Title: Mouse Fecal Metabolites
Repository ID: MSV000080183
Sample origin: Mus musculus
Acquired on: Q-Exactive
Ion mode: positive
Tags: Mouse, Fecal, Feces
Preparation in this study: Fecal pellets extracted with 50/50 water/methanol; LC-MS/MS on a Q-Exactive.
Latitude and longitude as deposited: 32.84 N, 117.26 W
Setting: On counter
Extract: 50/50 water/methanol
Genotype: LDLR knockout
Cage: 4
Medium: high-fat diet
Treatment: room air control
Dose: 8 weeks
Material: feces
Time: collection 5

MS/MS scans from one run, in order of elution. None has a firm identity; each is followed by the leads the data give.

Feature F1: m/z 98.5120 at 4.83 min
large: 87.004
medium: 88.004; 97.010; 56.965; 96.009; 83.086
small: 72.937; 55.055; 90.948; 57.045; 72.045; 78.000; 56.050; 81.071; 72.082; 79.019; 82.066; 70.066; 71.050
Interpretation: Not annotated.

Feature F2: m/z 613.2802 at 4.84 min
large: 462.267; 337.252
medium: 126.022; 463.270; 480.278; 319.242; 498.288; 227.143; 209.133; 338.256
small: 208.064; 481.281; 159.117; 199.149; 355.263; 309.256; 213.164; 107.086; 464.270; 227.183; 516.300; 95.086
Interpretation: [M+NH4]+ of C26H45NO10S2; a weak lead is 3-Sulfocholyltaurine, CC(CCC(=O)NCCS(=O)(=O)O)C1CCC2C3C(O)CC4CC(OS(=O)(=O)O)CCC4(C)C3CC(O)C12C or something close to it. Class: Steroids and steroid derivatives.
Peak formulas, by exact mass: 516.300: C26H46NO7S+ (loss of H3NO3S); 355.263: C24H35O2+; 309.256: C23H33+; 227.183: C14H27S+; 227.143: C16H19O+; 213.164: C16H21+; 208.064: C7H14NO4S+; 199.149: C15H19+; 159.117: C12H15+; 126.022: C2H8NO3S+; 107.086: C8H11+; 95.086: C7H11+
Structure candidates for C26H45NO10S2 [M+NH4]+, most likely first: 28% 3-Sulfocholyltaurine, CC(CCC(=O)NCCS(=O)(=O)O)C1CCC2C3C(O)CC4CC(OS(=O)(=O)O)CCC4(C)C3CC(O)C12C; 14% CC(CCC(=O)NCCS(=O)(=O)O)C1CCC2C3C(OS(=O)(=O)O)CC4CC(O)CCC4(C)C3CC(O)C12C; 3% CC(CCC(=O)NCCS(=O)(=O)O)C1CCC2C3C(O)CC4CC(O)CCC4(C)C3CC(OS(=O)(=O)O)C12C (in silico); 55% none of these

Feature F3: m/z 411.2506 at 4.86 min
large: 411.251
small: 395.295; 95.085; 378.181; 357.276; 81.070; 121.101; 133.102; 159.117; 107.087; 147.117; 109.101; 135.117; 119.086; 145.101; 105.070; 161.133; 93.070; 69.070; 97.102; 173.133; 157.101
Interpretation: C24H36NaO4+; most likely C24H36O4 as [M+Na]+. No structure assigned.
Peak formulas, by exact mass: 411.251: precursor; 173.133: C13H17+; 161.133: C12H17+; 159.117: C12H15+; 157.101: C12H13+; 147.117: C11H15+; 145.101: C11H13+; 135.117: C10H15+; 133.102: C10H13+; 121.101: C9H13+; 119.086: C9H11+; 109.101: C8H13+; 107.087: C8H11+; 105.070: C8H9+; 97.102: C7H13+; 95.085: C7H11+; 93.070: C7H9+; 81.070: C6H9+; 69.070: C5H9+

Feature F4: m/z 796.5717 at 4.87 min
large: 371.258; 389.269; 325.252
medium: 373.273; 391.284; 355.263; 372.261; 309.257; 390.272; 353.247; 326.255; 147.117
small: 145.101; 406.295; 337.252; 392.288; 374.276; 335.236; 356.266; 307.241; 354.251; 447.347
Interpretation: Ion formula probably C48H78NO8+.
Peak formulas, by exact mass: 406.295: C24H40NO4+; 391.284: C24H39O4+; 389.269: C24H37O4+; 373.273: C24H37O3+; 371.258: C24H35O3+; 355.263: C24H35O2+; 353.247: C24H33O2+; 337.252: C24H33O+; 335.236: C24H31O+; 325.252: C23H33O+; 309.257: C23H33+; 307.241: C23H31+; 147.117: C11H15+; 145.101: C11H13+
Structure candidates for C48H74O8 [M+NH4]+, most likely first: 13% CC(CCC(=O)O)C1CCC2C3CCC4CC(OC(=O)CCC(C)C5CCC6C7C(O)CC8CC(O)CCC8(C)C7CC(=O)C56C)CCC4(C)C3CC(=O)C12C (in silico); 87% none of these

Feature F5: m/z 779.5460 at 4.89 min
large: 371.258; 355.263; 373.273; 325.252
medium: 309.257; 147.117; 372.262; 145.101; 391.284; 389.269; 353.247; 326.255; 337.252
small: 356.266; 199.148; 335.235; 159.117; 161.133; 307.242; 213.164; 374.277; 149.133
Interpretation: By mass alone: 161.133 C12H17+, 159.117 C12H15+, 149.133 C11H17+, 147.117 C11H15+, 145.101 C11H13+.

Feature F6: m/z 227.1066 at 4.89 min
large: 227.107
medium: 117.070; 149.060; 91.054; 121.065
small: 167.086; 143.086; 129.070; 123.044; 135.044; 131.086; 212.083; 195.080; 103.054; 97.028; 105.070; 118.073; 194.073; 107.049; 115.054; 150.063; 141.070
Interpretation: [M+H]+ of C15H14O2; best candidate, uncertain: Pinosylvin methyl ether, COc1cc(O)cc(C=Cc2ccccc2)c1. Class: Stilbenes.
Peak formulas, by exact mass: 227.107: precursor; 212.083: C14H12O2+•; 195.080: C14H11O+ (loss of CH4O); 194.073: C14H10O+•; 167.086: C13H11+ (loss of C2H4O2); 149.060: C9H9O2+ (loss of C6H6); 143.086: C11H11+ (loss of C4H4O2); 141.070: C11H9+ (loss of C4H6O2); 135.044: C8H7O2+ (loss of C7H8); 131.086: C10H11+ (loss of C5H4O2); 129.070: C10H9+ (loss of C5H6O2); 123.044: C7H7O2+ (loss of C8H8); 121.065: C8H9O+ (loss of C7H6O); 117.070: C9H9+ (loss of C6H6O2); 115.054: C9H7+ (loss of C6H8O2); 107.049: C7H7O+ (loss of C8H8O); 105.070: C8H9+ (loss of C7H6O2); 103.054: C8H7+ (loss of C7H8O2); 97.028: C5H5O2+ (loss of C10H10); 91.054: C7H7+ (loss of C8H8O2)
Structure candidates for C15H14O2 [M+H]+, most likely first: 65% Pinosylvin methyl ether, COc1cc(O)cc(C=Cc2ccccc2)c1; 4% C=C1C(OC)=CC(=O)C1C=Cc1ccccc1; 3% 5-methoxy-2-[(E)-2-phenylethenyl]phenol, COc1ccc(C=Cc2ccccc2)c(O)c1; 28% none of these

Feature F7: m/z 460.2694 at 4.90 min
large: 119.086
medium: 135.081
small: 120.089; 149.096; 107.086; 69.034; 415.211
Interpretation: By mass alone: 119.086 C9H11+, 107.086 C8H11+. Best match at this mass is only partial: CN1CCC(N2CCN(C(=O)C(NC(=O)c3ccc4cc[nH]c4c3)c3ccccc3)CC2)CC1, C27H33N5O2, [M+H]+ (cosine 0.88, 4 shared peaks).

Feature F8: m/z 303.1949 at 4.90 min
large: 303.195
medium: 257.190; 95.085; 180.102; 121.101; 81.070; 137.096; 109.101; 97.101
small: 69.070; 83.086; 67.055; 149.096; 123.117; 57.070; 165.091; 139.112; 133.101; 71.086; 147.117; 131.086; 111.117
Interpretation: C19H27O3+; most likely C19H26O3 as [M+H]+. No structure assigned.
Peak formulas, by exact mass: 303.195: precursor; 257.190: C18H25O+ (loss of CH2O2); 165.091: C10H13O2+ (loss of C9H14O); 149.096: C10H13O+ (loss of C9H14O2); 147.117: C11H15+ (loss of C8H12O3); 139.112: C9H15O+ (loss of C10H12O2); 137.096: C9H13O+ (loss of C10H14O2); 133.101: C10H13+ (loss of C9H14O3); 131.086: C10H11+ (loss of C9H16O3); 123.117: C9H15+ (loss of C10H12O3); 121.101: C9H13+ (loss of C10H14O3); 111.117: C8H15+ (loss of C11H12O3); 109.101: C8H13+ (loss of C11H14O3); 97.101: C7H13+; 95.085: C7H11+; 83.086: C6H11+; 81.070: C6H9+; 71.086: C5H11+; 69.070: C5H9+; 67.055: C5H7+; 57.070: C4H9+

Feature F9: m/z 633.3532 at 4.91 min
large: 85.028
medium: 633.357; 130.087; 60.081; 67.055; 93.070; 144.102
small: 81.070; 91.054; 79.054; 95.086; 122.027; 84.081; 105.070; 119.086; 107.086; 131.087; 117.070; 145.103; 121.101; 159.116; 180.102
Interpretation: By mass alone: 159.116 C12H15+, 121.101 C9H13+, 119.086 C9H11+, 117.070 C9H9+, 107.086 C8H11+, 105.070 C8H9+, 95.086 C7H11+, 93.070 C7H9+, 91.054 C7H7+, 85.028 C4H5O2+, 84.081 C5H10N+, 81.070 C6H9+, 79.054 C6H7+, 67.055 C5H7+, 60.081 C3H10N+.

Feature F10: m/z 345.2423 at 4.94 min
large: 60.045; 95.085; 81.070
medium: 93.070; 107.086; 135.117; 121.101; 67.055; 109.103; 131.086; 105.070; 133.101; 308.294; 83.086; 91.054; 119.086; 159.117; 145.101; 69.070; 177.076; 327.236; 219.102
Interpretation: Ion formula probably C20H34NaO3+.
Peak formulas, by exact mass: 159.117: C12H15+ (loss of C8H19NaO3); 145.101: C11H13+; 135.117: C10H15+; 133.101: C10H13+; 131.086: C10H11+; 121.101: C9H13+; 119.086: C9H11+; 107.086: C8H11+; 105.070: C8H9+; 95.085: C7H11+; 93.070: C7H9+; 91.054: C7H7+; 83.086: C6H11+; 81.070: C6H9+; 69.070: C5H9+; 67.055: C5H7+

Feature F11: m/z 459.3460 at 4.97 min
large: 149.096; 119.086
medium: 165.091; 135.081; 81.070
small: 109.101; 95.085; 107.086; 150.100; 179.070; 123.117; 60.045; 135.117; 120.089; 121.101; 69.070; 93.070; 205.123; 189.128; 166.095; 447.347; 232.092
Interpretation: Ion formula probably C29H47O4+.
Peak formulas, by exact mass: 205.123: C13H17O2+; 189.128: C13H17O+; 179.070: C10H11O3+; 165.091: C10H13O2+; 149.096: C10H13O+; 135.117: C10H15+; 135.081: C9H11O+; 123.117: C9H15+; 121.101: C9H13+; 119.086: C9H11+; 109.101: C8H13+; 107.086: C8H11+; 95.085: C7H11+; 93.070: C7H9+; 81.070: C6H9+; 69.070: C5H9+

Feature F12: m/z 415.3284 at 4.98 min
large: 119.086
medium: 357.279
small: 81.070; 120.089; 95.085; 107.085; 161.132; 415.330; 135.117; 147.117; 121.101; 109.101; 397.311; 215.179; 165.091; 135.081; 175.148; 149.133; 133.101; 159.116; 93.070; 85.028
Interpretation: By mass alone: 161.132 C12H17+, 159.116 C12H15+, 149.133 C11H17+, 147.117 C11H15+, 135.117 C10H15+, 133.101 C10H13+, 121.101 C9H13+, 119.086 C9H11+, 109.101 C8H13+, 107.085 C8H11+, 95.085 C7H11+, 93.070 C7H9+, 85.028 C4H5O2+, 81.070 C6H9+. Formula candidates: C26H43N2O2+ (score 0.14, explains 96%).

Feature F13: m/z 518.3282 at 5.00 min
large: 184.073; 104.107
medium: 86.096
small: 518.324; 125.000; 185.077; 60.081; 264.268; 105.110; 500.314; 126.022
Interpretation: C26H49NO7P+; most likely C26H48NO7P as [M+H]+. No structure assigned. Class: Glycerophospholipids.
Peak formulas, by exact mass: 518.324: precursor; 500.314: C26H47NO6P+ (loss of H2O); 264.268: C18H34N+; 184.073: C5H15NO4P+; 125.000: C2H6O4P+; 104.107: C5H14NO+; 86.096: C5H12N+; 60.081: C3H10N+

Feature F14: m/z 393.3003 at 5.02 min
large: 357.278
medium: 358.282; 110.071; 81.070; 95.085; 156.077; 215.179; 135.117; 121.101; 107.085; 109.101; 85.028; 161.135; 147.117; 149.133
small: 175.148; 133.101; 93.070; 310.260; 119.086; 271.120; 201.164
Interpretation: C24H41O4+; most likely C24H40O4 as [M+H]+. No structure assigned. Class: Steroids and steroid derivatives.
Peak formulas, by exact mass: 357.278: C24H37O2+ (loss of 2 H2O); 215.179: C16H23+ (loss of C8H18O4); 201.164: C15H21+ (loss of C9H20O4); 175.148: C13H19+; 149.133: C11H17+; 147.117: C11H15+; 135.117: C10H15+; 133.101: C10H13+; 121.101: C9H13+; 119.086: C9H11+; 109.101: C8H13+; 107.085: C8H11+; 95.085: C7H11+; 93.070: C7H9+; 85.028: C4H5O2+; 81.070: C6H9+
Structure candidates, most likely first: 7% Hyodeoxycholic acid, CC(CCC(=O)O)C1CCC2C3CC(O)C4CC(O)CCC4(C)C3CCC12C as [M+H]+; 6% 1beta,3alpha-Dihydroxy-5beta-cholan-24-oic Acid, CC(CCC(=O)O)C1CCC2C3CCC4CC(O)CC(O)C4(C)C3CCC12C as [M+H]+; 6% Deoxycholic acid, CC(CCC(=O)O)C1CCC2C3CCC4CC(O)CCC4(C)C3CC(O)C12C as [M+H]+; 6% CC(CCC(=O)O)C1CCC(C)C2C(O)CC3CC(O)CCC3(C)C2CC(O)C1 as [M+H-H2O]+; 5% CC(CCC(=O)O)C1CCC2C3CCC4CC(O)CCC4(C)C3C(O)CC12C as [M+H]+; 70% none of these

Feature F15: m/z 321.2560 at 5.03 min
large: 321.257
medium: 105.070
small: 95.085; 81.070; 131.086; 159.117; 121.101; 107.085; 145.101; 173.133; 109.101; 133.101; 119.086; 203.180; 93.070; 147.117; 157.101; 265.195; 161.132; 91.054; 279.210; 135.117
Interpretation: Ion formula probably C24H33+. This spectrum alone may not be enough to confirm it.
Peak formulas, by exact mass: 321.257: precursor; 279.210: C21H27+ (loss of C3H6); 265.195: C20H25+ (loss of C4H8); 203.180: C15H23+ (loss of C9H10); 173.133: C13H17+ (loss of C11H16); 161.132: C12H17+ (loss of C12H16); 159.117: C12H15+ (loss of C12H18); 157.101: C12H13+ (loss of C12H20); 147.117: C11H15+ (loss of C13H18); 145.101: C11H13+ (loss of C13H20); 135.117: C10H15+ (loss of C14H18); 133.101: C10H13+ (loss of C14H20); 131.086: C10H11+ (loss of C14H22); 121.101: C9H13+; 119.086: C9H11+; 109.101: C8H13+; 107.085: C8H11+; 105.070: C8H9+; 95.085: C7H11+; 93.070: C7H9+; 91.054: C7H7+; 81.070: C6H9+
Structure candidates for C24H36O2 [M+H-2H2O]+, most likely first: 20% CC12CCC(O)CC1=CC(O)C1C2CCC2(C)C(C3=CCCC3)CCC12; 4% CC#CC(C)(O)C1CCC2C3CC=C4CC(O)CCC4(C)C3CCC21C; 4% CC12CCC(C3=CCCC3)CC1=CC(O)C1C2CCC2(C)C(O)CCC12; 72% none of these
